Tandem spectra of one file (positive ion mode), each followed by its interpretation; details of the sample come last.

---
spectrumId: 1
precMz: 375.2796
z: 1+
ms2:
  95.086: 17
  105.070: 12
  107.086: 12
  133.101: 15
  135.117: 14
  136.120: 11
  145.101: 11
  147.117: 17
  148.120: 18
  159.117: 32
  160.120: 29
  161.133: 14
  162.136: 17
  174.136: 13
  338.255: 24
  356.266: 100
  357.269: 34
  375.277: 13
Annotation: By mass alone: 161.133 C12H17+, 159.117 C12H15+, 147.117 C11H15+, 145.101 C11H13+, 135.117 C10H15+, 133.101 C10H13+, 107.086 C8H11+, 105.070 C8H9+, 95.086 C7H11+. It comes off at 4.7 min.

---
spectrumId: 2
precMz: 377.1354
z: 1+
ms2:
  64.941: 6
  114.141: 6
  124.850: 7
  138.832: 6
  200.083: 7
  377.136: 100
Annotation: Ion formula probably C21H22NaO5+. It comes off at 4.7 min.

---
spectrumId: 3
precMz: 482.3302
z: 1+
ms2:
  75.027: 100  # C3H7S+
  85.065: 5  # C5H9O+
  92.053: 28  # C3H10NS+
  95.086: 5  # C7H11+
  135.117: 4  # C10H15+
  159.117: 4  # C12H15+
  174.095: 4  # C8H16NOS+
  175.148: 4  # C13H19+
  319.242: 5  # C24H31+
  337.253: 9  # C24H33O+
  428.300: 10  # C27H42NOS+
  446.308: 12  # C27H44NO2S+
Annotation: Tentatively CSCCNC(=O)CCC(C)C1CCC2C3C(O)C(O)C4CC(O)CCC4(C)C3CCC12C (C27H47NO4S, [M+H]+). Class: Steroids and steroid derivatives. It comes off at 4.8 min.
Candidates for C27H47NO4S [M+H]+, with the chance of each: 0.57 CSCCNC(=O)CCC(C)C1CCC2C3C(O)C(O)C4CC(O)CCC4(C)C3CCC12C; 0.17 CSCCNC(=O)CCC(C)C1CCC2C3C(O)CC4CC(O)CCC4(C)C3CC(O)C12C; 0.26 other

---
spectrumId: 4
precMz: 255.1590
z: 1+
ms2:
  57.071: 7  # C4H9+
  61.020: 5
  83.086: 8  # C6H11+
  95.086: 10  # C7H11+
  96.080: 5
  103.887: 5
  109.101: 20  # C8H13+
  111.033: 5
  137.096: 7  # C9H13O+
  139.075: 9  # C8H11O2+
  149.133: 11  # C11H17+
  151.148: 7  # C11H19+
  167.143: 7  # C11H19O+
  173.133: 6  # C13H17+
  195.138: 100  # C12H19O2+
  217.801: 5
  223.116: 14
  228.091: 5
Annotation: C14H23O4+; most likely C14H22O4 as [M+H]+. No structure assigned. It comes off at 4.8 min.

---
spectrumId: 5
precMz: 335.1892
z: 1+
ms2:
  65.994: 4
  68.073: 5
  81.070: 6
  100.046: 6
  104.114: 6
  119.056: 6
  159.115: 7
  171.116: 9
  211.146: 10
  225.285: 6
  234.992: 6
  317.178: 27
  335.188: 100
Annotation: Ion formula probably C19H28ClN2O+. This scan alone may not settle the call. It comes off at 4.8 min.

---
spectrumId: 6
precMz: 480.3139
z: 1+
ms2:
  75.027: 100  # C3H7S+
  81.070: 7  # C6H9+
  92.053: 25  # C3H10NS+
  95.086: 8  # C7H11+
  147.117: 6  # C11H15+
  157.101: 7  # C12H13+
  199.148: 8  # C15H19+
  209.132: 14  # C16H17+
  227.143: 11  # C16H19O+
  235.148: 8  # C18H19+
  307.242: 14
  317.227: 15  # C24H29+
  335.237: 44  # C24H31O+
  353.248: 14  # C24H33O2+
  426.281: 16  # C24H42O4S+•
  444.293: 24  # C27H42NO2S+
  462.303: 21  # C27H44NO3S+
  480.315: 19  # C27H46NO4S+ precursor
Annotation: Tentatively CSCCNC(=O)CCC(C)C1CCC2C3C(=O)CC4CC(O)CCC4(C)C3CC(O)C12C or a related isomer (C27H45NO4S, [M+H]+). Class: Steroids and steroid derivatives. It comes off at 4.8 min.
Candidates for C27H45NO4S [M+H]+, with the chance of each: 0.32 CSCCNC(=O)CCC(C)C1CCC2C3C(=O)CC4CC(O)CCC4(C)C3CC(O)C12C; 0.68 other

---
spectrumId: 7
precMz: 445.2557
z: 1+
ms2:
  75.027: 6
  81.070: 6  # C6H9+
  95.086: 5  # C7H11+
  107.880: 4
  147.117: 4  # C11H15+
  333.144: 5
  389.207: 5
  427.190: 8
  427.245: 100  # C24H36NaO5+
  428.248: 15
  445.258: 36  # C24H38NaO6+ precursor
Annotation: C24H38NaO6+; most likely C24H38O6 as [M+Na]+. No structure assigned. Class: Steroids and steroid derivatives. This scan alone may not settle the call. It comes off at 4.8 min.

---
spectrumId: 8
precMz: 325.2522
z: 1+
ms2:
  81.070: 10  # C6H9+
  95.086: 14  # C7H11+
  107.086: 10  # C8H11+
  109.102: 17  # C8H13+
  135.117: 7  # C10H15+
  145.101: 9  # C11H13+
  147.117: 8  # C11H15+
  149.132: 9  # C11H17+
  157.101: 9  # C12H13+
  159.116: 10  # C12H15+
  161.132: 12  # C12H17+
  213.163: 9
  215.143: 11  # C15H19O+
  229.158: 8  # C16H21O+
  255.210: 9
  267.211: 13  # C20H27+
  307.242: 23  # C23H31+
  325.252: 100  # C23H33O+ precursor
Annotation: Ion formula probably C23H33O+. It comes off at 4.8 min.

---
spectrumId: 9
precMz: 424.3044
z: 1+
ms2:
  81.070: 7  # C6H9+
  95.086: 9  # C7H11+
  107.086: 8  # C8H11+
  119.086: 8  # C9H11+
  121.101: 6  # C9H13+
  133.101: 8  # C10H13+
  135.117: 8  # C10H15+
  145.101: 8  # C11H13+
  147.117: 11  # C11H15+
  157.101: 6  # C12H13+
  159.116: 12  # C12H15+
  161.133: 7  # C12H17+
  175.112: 9  # C12H15O+
  335.237: 23  # C24H31O+
  353.247: 37  # C24H33O2+
  371.259: 25  # C24H35O3+
  389.268: 100  # C24H37O4+
  390.272: 15
Annotation: [M+NH4]+ of C24H38O5; probably CC(CCC(=O)O)C1CCC2C3C(=O)C(O)C4CC(O)CCC4(C)C3CCC12C or a near isomer. Class: Steroids and steroid derivatives. It comes off at 4.9 min.
Candidates for C24H38O5 [M+NH4]+, with the chance of each: 0.14 CC(CCC(=O)O)C1CCC2C3C(=O)C(O)C4CC(O)CCC4(C)C3CCC12C; 0.86 other

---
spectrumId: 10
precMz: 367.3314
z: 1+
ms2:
  55.055: 4  # C4H7+
  67.055: 5  # C5H7+
  69.071: 4  # C5H9+
  70.066: 6  # C4H8N+
  72.081: 59  # C4H10N+
  73.065: 4  # C4H9O+
  81.070: 7  # C6H9+
  95.086: 8  # C7H11+
  98.060: 5  # C5H8NO+
  107.086: 4  # C8H11+
  109.102: 6  # C8H13+
  121.102: 7  # C9H13+
  135.117: 3  # C10H15+
  332.296: 8  # C22H38NO+
  349.320: 4
  350.305: 76  # C22H40NO2+
  351.309: 10
  367.332: 100  # C22H43N2O2+ precursor
Annotation: A weak lead: FA 18:2;O amide of putrescine, C22H42N2O2, [M+H]+. It comes off at 4.9 min.

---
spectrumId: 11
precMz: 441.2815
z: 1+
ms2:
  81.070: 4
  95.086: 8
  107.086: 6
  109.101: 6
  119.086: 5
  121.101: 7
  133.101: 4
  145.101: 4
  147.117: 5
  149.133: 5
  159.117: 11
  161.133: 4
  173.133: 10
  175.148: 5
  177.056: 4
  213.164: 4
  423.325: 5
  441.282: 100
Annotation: Tentative formulas, best first: C22H42NaO7+ (91% of fragment height). By mass alone: 173.133 C13H17+, 161.133 C12H17+, 159.117 C12H15+, 149.133 C11H17+, 147.117 C11H15+, 145.101 C11H13+, 133.101 C10H13+, 121.101 C9H13+, 119.086 C9H11+, 109.101 C8H13+, 107.086 C8H11+, 95.086 C7H11+, 81.070 C6H9+. It comes off at 5.0 min.

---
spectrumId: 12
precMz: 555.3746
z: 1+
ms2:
  59.050: 100  # C3H7O+
  103.076: 16  # C5H11O2+
  117.091: 9  # C6H13O2+
  131.070: 87  # C6H11O3+
  132.074: 5
  219.862: 4
  252.783: 4
  355.690: 5
  460.094: 5
  492.597: 5
Annotation: C27H55O11+; most likely C27H54O11 as [M+H]+. No structure assigned. It comes off at 5.0 min.
Candidates for C27H54O11 [M+H]+, with the chance of each: 0.15 CC(O)COC(C)COC(C)COC(C)COC(C)COC(C)COC(C)COC(C)COCCC(=O)O; 0.15 CC(O)COC(C)COC(C)COC(C)C(=O)OC(C)COC(C)COC(C)COC(C)COC(C)CO; 0.14 CC(O)COC(C)COC(C)COC(C)COC(C)COC(C)COC(C)COC(C)COC(C)C(=O)O (in silico); 0.56 other

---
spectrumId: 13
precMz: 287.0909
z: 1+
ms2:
  83.050: 4  # C5H7O+
  119.049: 5  # C8H7O+
  147.044: 62  # C9H7O2+
  153.019: 8  # C7H5O4+
  167.034: 80  # C8H7O4+
  185.043: 5
  287.091: 100  # C16H15O5+ precursor
Annotation: Likely Sakuranetin, COc1cc(O)c2c(c1)OC(c1ccc(O)cc1)CC2=O (C16H14O5, [M+H]+). Class: Flavonoids. It comes off at 5.0 min.
Candidates for C16H14O5 [M+H]+, with the chance of each: 0.73 Sakuranetin, COc1cc(O)c2c(c1)OC(c1ccc(O)cc1)CC2=O; 0.27 other

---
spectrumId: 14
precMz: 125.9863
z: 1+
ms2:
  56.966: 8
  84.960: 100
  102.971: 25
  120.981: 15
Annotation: Likely calcium adduct ion: CaC3H4NO2+. It comes off at 5.0 min.

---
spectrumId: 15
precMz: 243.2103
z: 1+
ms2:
  57.071: 6  # C4H9+
  64.914: 4
  76.958: 5
  81.070: 18  # C6H9+
  87.057: 5
  91.055: 8  # C7H7+
  95.086: 24  # C7H11+
  105.070: 6  # C8H9+
  109.101: 6  # C8H13+
  133.101: 10  # C10H13+
  135.117: 13  # C10H15+
  147.117: 24  # C11H15+
  149.132: 8  # C11H17+
  161.132: 10  # C12H17+
  186.990: 5
  187.148: 13  # C14H19+
  216.866: 6
  243.211: 100  # C18H27+ precursor
Annotation: Ion formula C18H27+; adduct and structure open. This scan alone may not settle the call. It comes off at 5.2 min.
Candidates, with the chance of each: 0.28 CC12CCC3C4CCC(O)CC4CCC3C1CCC2O as [M+H-2H2O]+; 0.19 CC12CC=C3C4=C(CCCC4)CCC3C1CCC2 as [M+H]+; 0.53 other

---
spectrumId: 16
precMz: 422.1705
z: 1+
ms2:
  95.086: 11  # C7H11+
  107.086: 7  # C8H11+
  109.101: 7  # C8H13+
  119.086: 7  # C9H11+
  121.101: 7  # C9H13+
  135.117: 6  # C10H15+
  145.101: 7  # C11H13+
  147.117: 9  # C11H15+
  173.133: 7  # C13H17+
  175.148: 7  # C13H19+
  187.148: 6  # C14H19+
  201.164: 7
  263.081: 100  # C16H11N2O2+
  281.092: 57  # C16H13N2O3+
  309.087: 84  # C17H13N2O4+
  310.091: 9
  376.164: 12
  422.171: 49  # C23H24N3O5+ precursor
Annotation: C23H24N3O5+; most likely C23H23N3O5 as [M+H]+. No structure assigned. It comes off at 5.2 min.

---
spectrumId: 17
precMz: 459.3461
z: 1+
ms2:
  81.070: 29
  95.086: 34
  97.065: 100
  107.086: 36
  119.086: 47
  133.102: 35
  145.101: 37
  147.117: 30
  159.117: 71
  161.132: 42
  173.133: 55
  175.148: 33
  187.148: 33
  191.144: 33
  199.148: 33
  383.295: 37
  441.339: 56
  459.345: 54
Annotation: By mass alone: 173.133 C13H17+, 161.132 C12H17+, 159.117 C12H15+, 147.117 C11H15+, 145.101 C11H13+, 133.102 C10H13+, 119.086 C9H11+, 107.086 C8H11+, 97.065 C6H9O+, 95.086 C7H11+, 81.070 C6H9+. It comes off at 5.2 min.

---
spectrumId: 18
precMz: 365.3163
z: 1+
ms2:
  63.922: 6
  72.081: 55  # C4H10N+
  89.108: 8  # C4H13N2+
  109.102: 9  # C8H13+
  121.102: 7  # C9H13+
  153.080: 6  # C8H11NO2+•
  217.100: 7
  348.290: 41  # C22H38NO2+
  365.315: 100  # C22H41N2O2+ precursor
Annotation: A weak lead: FA 18:3;O amide of putrescine, C22H40N2O2, [M+H]+. It comes off at 5.2 min.

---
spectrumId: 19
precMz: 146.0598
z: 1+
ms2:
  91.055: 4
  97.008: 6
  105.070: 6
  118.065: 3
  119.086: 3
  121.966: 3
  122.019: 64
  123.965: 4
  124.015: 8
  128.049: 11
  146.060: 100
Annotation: Ion formula C9H8NO+; adduct and structure open. It comes off at 5.2 min.

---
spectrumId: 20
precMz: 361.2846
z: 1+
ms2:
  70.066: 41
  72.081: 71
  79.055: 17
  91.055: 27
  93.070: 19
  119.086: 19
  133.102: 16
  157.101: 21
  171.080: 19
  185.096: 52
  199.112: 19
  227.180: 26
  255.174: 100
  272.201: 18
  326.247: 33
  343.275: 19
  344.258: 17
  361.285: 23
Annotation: Tentative formulas, best first: C22H37N2O2+ (73% of fragment height). Top candidate: [M+H]+ of C22H36N2O2. Under C22H37N2O2+: fragments: 344.258 C22H34NO2+, 343.275 C22H35N2O+, 272.201 C18H26NO+, 227.180 C17H23+, 185.096 C13H13O+, 171.080 C12H11O+, 157.101 C12H13+, 133.102 C10H13+, 119.086 C9H11+, 93.070 C7H9+, 91.055 C7H7+, 79.055 C6H7+, 72.081 C4H10N+, 70.066 C4H8N+. Neutral losses: NH3 to 344.258, H2O to 343.275. It comes off at 5.2 min.

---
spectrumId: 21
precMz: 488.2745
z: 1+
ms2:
  69.070: 4  # C5H9+
  70.066: 21  # C4H8N+
  86.097: 100  # C5H12N+
  116.071: 100  # C5H10NO2+
  232.134: 5  # C14H18NO2+
Annotation: C26H38N3O6+; most likely C26H37N3O6 as [M+H]+. No structure assigned. Class: Carboxylic acids and derivatives. It comes off at 5.2 min.
Candidates for C26H37N3O6 [M+H]+, with the chance of each: 0.09 CCC(C)C(NC(=O)C(=O)Cc1ccccc1)C(=O)NC(C(=O)N1CCCC1C(=O)O)C(C)CC (in silico); 0.03 CCC(C)C(NC(=O)C(CC(C)C)NC(=O)C(=O)Cc1ccccc1)C(=O)N1CCCC1C(=O)O (in silico); 0.88 other

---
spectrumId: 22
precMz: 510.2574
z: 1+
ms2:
  59.967: 3
  70.066: 10  # C4H8N+
  81.071: 5  # C6H9+
  95.059: 3  # C3H8N2Na+
  138.052: 15  # C5H9NNaO2+
  187.036: 6  # C9H8NaO3+
  229.032: 3
  251.136: 4
  254.115: 11
  274.078: 3
  275.886: 3
  281.127: 4  # C15H18N2NaO2+
  300.119: 17  # C12H18N3O6+
  367.199: 9  # C20H28N2NaO3+
  413.204: 30
  439.684: 3
  510.257: 100  # C26H37N3NaO6+ precursor
Annotation: C26H37N3NaO6+; most likely C26H37N3O6 as [M+Na]+. No structure assigned. It comes off at 5.2 min.

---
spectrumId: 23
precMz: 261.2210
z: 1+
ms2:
  67.055: 14  # C5H7+
  81.071: 17  # C6H9+
  91.055: 9  # C7H7+
  93.070: 18  # C7H9+
  95.086: 22  # C7H11+
  107.086: 16  # C8H11+
  109.102: 12  # C8H13+
  119.086: 9  # C9H11+
  121.101: 36  # C9H13+
  131.086: 12  # C10H11+
  133.101: 13  # C10H13+
  135.117: 26  # C10H15+
  145.101: 11  # C11H13+
  147.117: 14  # C11H15+
  159.117: 9  # C12H15+
  161.133: 16  # C12H17+
  243.211: 26  # C18H27+
  261.221: 100  # C18H29O+ precursor
Annotation: A weak lead: FA 18:3, C18H30O2, [M+H-H2O]+. It comes off at 5.3 min.

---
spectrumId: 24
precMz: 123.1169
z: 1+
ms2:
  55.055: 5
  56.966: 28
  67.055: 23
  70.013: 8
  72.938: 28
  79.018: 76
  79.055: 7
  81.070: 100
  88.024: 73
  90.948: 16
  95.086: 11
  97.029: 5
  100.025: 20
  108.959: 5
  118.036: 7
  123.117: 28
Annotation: Ion formula C9H15+; adduct and structure open. Some main peaks are unassigned, so the spectrum may be mixed. It comes off at 5.3 min.

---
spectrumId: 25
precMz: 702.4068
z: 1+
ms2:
  58.066: 6  # C3H8N+
  86.097: 15  # C5H12N+
  116.071: 11  # C5H10NO2+
  158.118: 6  # C8H16NO2+
  229.155: 6  # C11H21N2O3+
  287.175: 16  # C17H23N2O2+
  333.181: 100  # C18H25N2O4+
  334.184: 8
  474.260: 5  # C25H36N3O6+
Annotation: C36H56N5O9+; most likely C36H55N5O9 as [M+H]+. No structure assigned. Class: Carboxylic acids and derivatives. It comes off at 5.4 min.

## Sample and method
Organism: Rattus norvegicus
MS platform: Q Exactive
Sample: method: C18 reverse phase, positive mode, Q Exactive; material: feces; latitude and longitude as deposited: 42.06 N, 87.67 W; time: time point 1; treatment: control diet; extract: methanol-water methanol-water (1:1); strain: Sprague Dawley
Data set: ONR Primary - Stool and Plasma
Repository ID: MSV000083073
